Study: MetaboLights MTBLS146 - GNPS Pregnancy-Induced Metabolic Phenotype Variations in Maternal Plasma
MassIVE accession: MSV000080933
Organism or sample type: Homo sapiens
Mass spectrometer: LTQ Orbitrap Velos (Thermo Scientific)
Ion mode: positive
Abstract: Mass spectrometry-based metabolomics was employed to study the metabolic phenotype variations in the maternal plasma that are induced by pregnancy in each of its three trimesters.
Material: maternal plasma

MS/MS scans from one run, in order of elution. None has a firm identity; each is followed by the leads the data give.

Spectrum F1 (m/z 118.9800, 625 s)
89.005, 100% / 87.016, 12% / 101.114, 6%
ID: Likely inorganic or metal-containing ion. A better scan would help confirm this. Estimated probability 0.78.

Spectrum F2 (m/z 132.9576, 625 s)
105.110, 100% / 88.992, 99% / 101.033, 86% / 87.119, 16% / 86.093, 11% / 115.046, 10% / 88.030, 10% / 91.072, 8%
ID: Likely inorganic or metal-containing ion. A better scan would help confirm this. Estimated probability 0.78.

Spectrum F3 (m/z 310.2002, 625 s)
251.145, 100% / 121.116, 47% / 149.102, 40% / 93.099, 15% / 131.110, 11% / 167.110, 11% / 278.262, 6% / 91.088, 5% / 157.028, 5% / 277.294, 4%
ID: Tentative composition C15H29NNaO4+. This ion alone may not settle the call. Some main peaks are unassigned, so the spectrum may be mixed.

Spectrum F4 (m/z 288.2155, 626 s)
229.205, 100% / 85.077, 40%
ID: Tentative composition C15H30NO4+. A better scan would help confirm this. Estimated probability 0.86.

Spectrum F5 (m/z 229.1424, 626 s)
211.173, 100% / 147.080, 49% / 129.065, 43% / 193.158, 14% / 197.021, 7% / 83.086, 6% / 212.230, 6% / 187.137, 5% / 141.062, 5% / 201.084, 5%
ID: Tentative composition C12H21O4+. A better scan would help confirm this. Some main peaks are unassigned, so the spectrum may be mixed.

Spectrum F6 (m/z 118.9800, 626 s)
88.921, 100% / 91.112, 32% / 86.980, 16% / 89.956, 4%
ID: Likely inorganic or metal-containing ion. A better scan would help confirm this. Estimated probability 0.78.

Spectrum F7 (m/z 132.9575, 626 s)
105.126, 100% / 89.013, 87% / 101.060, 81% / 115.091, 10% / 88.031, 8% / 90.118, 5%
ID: Likely inorganic or metal-containing ion. A better scan would help confirm this. Estimated probability 0.75.

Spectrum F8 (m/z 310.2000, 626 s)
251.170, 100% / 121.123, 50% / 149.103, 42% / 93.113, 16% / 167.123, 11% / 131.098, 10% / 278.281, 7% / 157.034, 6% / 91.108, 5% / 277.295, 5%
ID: Tentative composition C15H29NNaO4+. This ion alone may not settle the call. Some main peaks are unassigned, so the spectrum may be mixed.
